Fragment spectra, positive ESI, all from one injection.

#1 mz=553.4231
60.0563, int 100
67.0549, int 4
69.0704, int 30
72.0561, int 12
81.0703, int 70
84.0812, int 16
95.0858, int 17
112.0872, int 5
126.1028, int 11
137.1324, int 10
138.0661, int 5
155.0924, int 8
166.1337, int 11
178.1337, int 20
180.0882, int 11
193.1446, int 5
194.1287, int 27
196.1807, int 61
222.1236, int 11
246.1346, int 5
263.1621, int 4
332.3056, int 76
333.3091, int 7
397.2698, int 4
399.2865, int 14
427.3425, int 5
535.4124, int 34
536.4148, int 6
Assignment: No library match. Formula: undetermined. Fragments with one fitting formula: 166.1337 C9H16N3+, 155.0924 C6H11N4O+, 138.0661 C6H8N3O+, 137.1324 C10H17+, 95.0858 C7H11+, 84.0812 C5H10N+, 81.0703 C6H9+, 69.0704 C5H9+. Possible markers: 84.0812 (lysine or pipecolate immonium). RT = 5.3 min

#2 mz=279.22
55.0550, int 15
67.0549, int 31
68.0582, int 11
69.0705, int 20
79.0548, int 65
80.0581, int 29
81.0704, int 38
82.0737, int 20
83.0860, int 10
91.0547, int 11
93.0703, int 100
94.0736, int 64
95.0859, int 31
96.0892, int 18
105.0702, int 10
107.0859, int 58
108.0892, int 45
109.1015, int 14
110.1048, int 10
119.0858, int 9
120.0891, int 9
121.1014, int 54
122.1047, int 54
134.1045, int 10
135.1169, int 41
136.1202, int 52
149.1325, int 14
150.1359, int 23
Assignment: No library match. Formula: undetermined. Fragments with one fitting formula: 79.0548 C6H7+, 69.0705 C5H9+, 67.0549 C5H7+, 55.0550 C4H7+. RT = 5.3 min

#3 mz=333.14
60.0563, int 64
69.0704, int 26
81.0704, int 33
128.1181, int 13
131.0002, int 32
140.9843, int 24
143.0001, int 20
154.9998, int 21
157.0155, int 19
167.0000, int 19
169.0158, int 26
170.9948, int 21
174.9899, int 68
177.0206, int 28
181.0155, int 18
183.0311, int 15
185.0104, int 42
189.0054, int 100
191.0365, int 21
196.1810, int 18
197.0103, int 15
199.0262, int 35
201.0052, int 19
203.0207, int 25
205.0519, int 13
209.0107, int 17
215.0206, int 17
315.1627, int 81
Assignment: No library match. Formula: undetermined. Fragments with one fitting formula: 128.1181 C6H14N3+, 81.0704 C6H9+, 69.0704 C5H9+. RT = 5.3 min

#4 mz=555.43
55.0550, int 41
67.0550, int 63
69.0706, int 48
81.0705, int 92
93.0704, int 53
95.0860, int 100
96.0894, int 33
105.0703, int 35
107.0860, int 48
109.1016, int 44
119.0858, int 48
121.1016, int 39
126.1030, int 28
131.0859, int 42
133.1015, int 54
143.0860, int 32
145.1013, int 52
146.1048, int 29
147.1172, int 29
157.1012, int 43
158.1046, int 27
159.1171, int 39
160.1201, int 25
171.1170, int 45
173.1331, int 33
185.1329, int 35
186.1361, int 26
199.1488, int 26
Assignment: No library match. Formula: undetermined. Fragments with one fitting formula: 173.1331 C13H17+, 171.1170 C13H15+, 159.1171 C12H15+, 157.1012 C12H13+, 147.1172 C11H15+, 145.1013 C11H13+, 143.0860 C11H11+, 133.1015 C10H13+, 131.0859 C10H11+, 121.1016 C9H13+, 119.0858 C9H11+, 109.1016 C8H13+, 107.0860 C8H11+, 105.0703 C8H9+, 95.0860 C7H11+, 93.0704 C7H9+, 81.0705 C6H9+, 69.0706 C5H9+, 67.0550 C5H7+. RT = 5.3 min

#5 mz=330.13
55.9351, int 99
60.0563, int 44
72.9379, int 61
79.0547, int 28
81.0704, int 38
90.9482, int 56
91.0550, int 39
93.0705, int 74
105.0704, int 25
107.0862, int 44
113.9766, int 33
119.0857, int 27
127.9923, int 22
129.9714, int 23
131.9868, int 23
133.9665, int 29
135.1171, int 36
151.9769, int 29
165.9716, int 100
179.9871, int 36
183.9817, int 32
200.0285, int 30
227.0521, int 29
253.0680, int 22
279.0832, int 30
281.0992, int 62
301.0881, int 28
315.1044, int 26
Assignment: Likely iron adduct ion: FeC13H28N3OS+. Confidence 0.79. RT = 5.3 min

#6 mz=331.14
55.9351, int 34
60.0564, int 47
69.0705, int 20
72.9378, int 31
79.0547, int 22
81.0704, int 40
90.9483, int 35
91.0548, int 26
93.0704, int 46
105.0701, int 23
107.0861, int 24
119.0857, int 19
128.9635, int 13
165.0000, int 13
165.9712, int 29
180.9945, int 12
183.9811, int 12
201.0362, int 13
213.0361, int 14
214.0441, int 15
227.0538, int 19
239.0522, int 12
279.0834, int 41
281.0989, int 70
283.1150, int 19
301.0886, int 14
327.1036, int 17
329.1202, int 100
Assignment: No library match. Formula: undetermined. Fragments with one fitting formula: 119.0857 C9H11+, 107.0861 C8H11+, 105.0701 C8H9+, 93.0704 C7H9+, 91.0548 C7H7+, 81.0704 C6H9+, 79.0547 C6H7+, 69.0705 C5H9+. Possible markers: 91.0548 (benzyl or tropylium). RT = 5.3 min

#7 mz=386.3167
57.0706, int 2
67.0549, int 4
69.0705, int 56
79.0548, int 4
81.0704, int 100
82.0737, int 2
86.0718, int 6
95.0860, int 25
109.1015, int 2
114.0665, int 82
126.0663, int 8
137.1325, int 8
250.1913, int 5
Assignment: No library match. Formula: undetermined. Fragments with one fitting formula: 137.1325 C10H17+, 126.0663 C5H8N3O+, 114.0665 C4H8N3O+, 95.0860 C7H11+, 81.0704 C6H9+, 69.0705 C5H9+. RT = 5.3 min

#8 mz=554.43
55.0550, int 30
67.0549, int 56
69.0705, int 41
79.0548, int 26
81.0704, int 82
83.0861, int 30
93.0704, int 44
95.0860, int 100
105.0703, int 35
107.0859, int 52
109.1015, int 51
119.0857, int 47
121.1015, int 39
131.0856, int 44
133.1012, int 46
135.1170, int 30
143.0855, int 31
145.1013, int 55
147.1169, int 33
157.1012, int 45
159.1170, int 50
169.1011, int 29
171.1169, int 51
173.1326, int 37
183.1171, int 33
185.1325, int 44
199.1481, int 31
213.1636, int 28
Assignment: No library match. Formula: undetermined. Fragments with one fitting formula: 173.1326 C13H17+, 171.1169 C13H15+, 169.1011 C13H13+, 159.1170 C12H15+, 157.1012 C12H13+, 147.1169 C11H15+, 145.1013 C11H13+, 143.0855 C11H11+, 135.1170 C10H15+, 133.1012 C10H13+, 131.0856 C10H11+, 121.1015 C9H13+, 119.0857 C9H11+, 109.1015 C8H13+, 107.0859 C8H11+, 105.0703 C8H9+, 95.0860 C7H11+, 93.0704 C7H9+, 83.0861 C6H11+, 81.0704 C6H9+, 79.0548 C6H7+, 69.0705 C5H9+, 67.0549 C5H7+, 55.0550 C4H7+. RT = 5.3 min

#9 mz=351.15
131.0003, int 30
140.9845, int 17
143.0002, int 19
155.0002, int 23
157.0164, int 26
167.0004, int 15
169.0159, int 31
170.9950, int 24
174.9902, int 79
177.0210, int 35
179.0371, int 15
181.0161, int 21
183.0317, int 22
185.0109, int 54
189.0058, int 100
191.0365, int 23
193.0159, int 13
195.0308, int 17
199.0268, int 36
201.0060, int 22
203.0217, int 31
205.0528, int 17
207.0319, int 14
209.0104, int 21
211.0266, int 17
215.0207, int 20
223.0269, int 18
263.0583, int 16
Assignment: Likely nickel adduct ion: NiC15H33O3S+. Confidence 0.80. RT = 5.3 min

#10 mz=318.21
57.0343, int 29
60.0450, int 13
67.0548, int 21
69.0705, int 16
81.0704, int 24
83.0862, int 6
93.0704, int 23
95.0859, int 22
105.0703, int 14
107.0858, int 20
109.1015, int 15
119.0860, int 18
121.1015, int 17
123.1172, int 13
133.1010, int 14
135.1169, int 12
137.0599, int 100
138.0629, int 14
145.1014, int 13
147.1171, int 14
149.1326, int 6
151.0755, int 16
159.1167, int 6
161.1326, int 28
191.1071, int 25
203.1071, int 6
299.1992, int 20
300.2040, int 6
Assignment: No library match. Formula: undetermined. Fragments with one fitting formula: 123.1172 C9H15+, 109.1015 C8H13+, 107.0858 C8H11+, 105.0703 C8H9+, 95.0859 C7H11+, 93.0704 C7H9+, 83.0862 C6H11+, 81.0704 C6H9+, 69.0705 C5H9+, 67.0548 C5H7+, 60.0450 C2H6NO+, 57.0343 C3H5O+. RT = 5.4 min

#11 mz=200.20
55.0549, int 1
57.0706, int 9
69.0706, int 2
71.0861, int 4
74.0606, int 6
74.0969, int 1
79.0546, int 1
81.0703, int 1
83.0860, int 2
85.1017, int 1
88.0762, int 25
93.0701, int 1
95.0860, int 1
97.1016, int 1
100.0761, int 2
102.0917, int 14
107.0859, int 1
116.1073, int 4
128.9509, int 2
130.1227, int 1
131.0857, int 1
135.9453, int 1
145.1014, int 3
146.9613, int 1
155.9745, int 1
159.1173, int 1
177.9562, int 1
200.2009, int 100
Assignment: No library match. Formula: undetermined. Fragments with one fitting formula: 116.1073 C6H14NO+, 102.0917 C5H12NO+, 100.0761 C5H10NO+, 88.0762 C4H10NO+, 83.0860 C6H11+, 74.0969 C4H12N+, 74.0606 C3H8NO+, 71.0861 C5H11+, 69.0706 C5H9+, 57.0706 C4H9+, 55.0549 C4H7+. RT = 5.4 min

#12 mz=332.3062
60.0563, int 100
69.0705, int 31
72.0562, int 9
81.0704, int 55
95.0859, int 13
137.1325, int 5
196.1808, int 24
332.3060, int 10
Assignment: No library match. Formula: undetermined. Fragments with one fitting formula: 137.1325 C10H17+, 95.0859 C7H11+, 81.0704 C6H9+, 69.0705 C5H9+. RT = 5.4 min

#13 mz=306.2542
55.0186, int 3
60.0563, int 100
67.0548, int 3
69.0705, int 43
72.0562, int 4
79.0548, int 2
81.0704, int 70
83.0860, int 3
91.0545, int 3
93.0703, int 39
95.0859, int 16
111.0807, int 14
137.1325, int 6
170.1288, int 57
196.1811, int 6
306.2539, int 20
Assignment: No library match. Formula: undetermined. Fragments with one fitting formula: 170.1288 C8H16N3O+, 137.1325 C10H17+, 111.0807 C7H11O+, 95.0859 C7H11+, 93.0703 C7H9+, 81.0704 C6H9+, 69.0705 C5H9+. RT = 5.4 min

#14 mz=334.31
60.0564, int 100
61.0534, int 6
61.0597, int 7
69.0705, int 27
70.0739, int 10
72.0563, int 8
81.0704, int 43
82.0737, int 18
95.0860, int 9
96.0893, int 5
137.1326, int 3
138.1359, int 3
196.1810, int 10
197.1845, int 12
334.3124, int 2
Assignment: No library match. Formula: undetermined. Fragments with one fitting formula: 95.0860 C7H11+, 81.0704 C6H9+, 69.0705 C5H9+. RT = 5.4 min

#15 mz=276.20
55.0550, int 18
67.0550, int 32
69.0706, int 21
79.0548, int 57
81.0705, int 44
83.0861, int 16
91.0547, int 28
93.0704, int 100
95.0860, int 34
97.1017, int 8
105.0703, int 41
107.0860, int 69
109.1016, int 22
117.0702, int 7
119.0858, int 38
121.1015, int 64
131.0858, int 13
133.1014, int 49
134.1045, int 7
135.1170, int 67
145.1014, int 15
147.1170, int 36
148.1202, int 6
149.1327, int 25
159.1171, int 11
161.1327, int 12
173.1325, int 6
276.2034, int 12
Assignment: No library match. Formula: undetermined. Fragments with one fitting formula: 97.1017 C7H13+, 83.0861 C6H11+, 69.0706 C5H9+, 67.0550 C5H7+, 55.0550 C4H7+. RT = 5.4 min

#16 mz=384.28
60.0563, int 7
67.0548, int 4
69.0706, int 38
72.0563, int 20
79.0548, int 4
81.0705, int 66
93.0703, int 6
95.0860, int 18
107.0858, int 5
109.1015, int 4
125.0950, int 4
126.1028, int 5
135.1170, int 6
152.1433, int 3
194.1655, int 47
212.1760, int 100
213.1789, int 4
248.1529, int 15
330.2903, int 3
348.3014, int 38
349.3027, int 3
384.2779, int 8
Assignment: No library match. Formula: undetermined. Fragments with one fitting formula: 135.1170 C10H15+, 107.0858 C8H11+, 95.0860 C7H11+, 93.0703 C7H9+, 81.0705 C6H9+, 69.0706 C5H9+. RT = 5.4 min

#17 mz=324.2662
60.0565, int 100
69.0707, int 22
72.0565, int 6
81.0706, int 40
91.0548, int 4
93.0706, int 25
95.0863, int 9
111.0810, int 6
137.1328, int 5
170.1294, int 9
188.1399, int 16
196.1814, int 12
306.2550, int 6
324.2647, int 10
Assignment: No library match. Formula: undetermined. Fragments with one fitting formula: 137.1328 C10H17+, 111.0810 C7H11O+, 95.0863 C7H11+, 93.0706 C7H9+, 81.0706 C6H9+. RT = 5.4 min

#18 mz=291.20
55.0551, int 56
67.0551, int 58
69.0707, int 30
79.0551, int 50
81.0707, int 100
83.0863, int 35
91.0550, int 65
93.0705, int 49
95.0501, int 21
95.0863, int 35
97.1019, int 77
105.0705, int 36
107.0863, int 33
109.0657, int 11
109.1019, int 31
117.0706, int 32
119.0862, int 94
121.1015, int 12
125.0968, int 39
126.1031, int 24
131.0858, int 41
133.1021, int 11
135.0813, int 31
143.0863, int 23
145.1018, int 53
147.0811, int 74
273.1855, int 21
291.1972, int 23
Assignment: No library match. Formula: undetermined. Fragments with one fitting formula: 97.1019 C7H13+, 91.0550 C7H7+, 83.0863 C6H11+, 69.0707 C5H9+. Possible markers: 91.0550 (benzyl or tropylium). RT = 5.4 min

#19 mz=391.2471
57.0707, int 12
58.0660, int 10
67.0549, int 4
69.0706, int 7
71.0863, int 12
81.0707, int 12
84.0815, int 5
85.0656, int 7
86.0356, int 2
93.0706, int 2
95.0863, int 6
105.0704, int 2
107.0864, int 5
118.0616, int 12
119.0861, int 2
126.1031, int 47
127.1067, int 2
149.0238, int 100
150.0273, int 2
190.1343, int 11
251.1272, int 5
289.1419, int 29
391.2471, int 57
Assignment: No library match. Formula: undetermined. Fragments with one fitting formula: 95.0863 C7H11+, 85.0656 C5H9O+, 81.0707 C6H9+, 71.0863 C5H11+, 69.0706 C5H9+. RT = 5.5 min

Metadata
Sample origin: Euphorbiaceae
Instrument: Q-Exactive Plus
Preparation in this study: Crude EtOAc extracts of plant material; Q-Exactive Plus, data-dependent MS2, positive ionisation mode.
Run details: setting: New Caledonia; method: Q-Exactive Plus, ddMS2, positive mode; material: plant crude extract; extract: ethyl acetate
Dataset: New Caledonian Euphorbiaceae part1
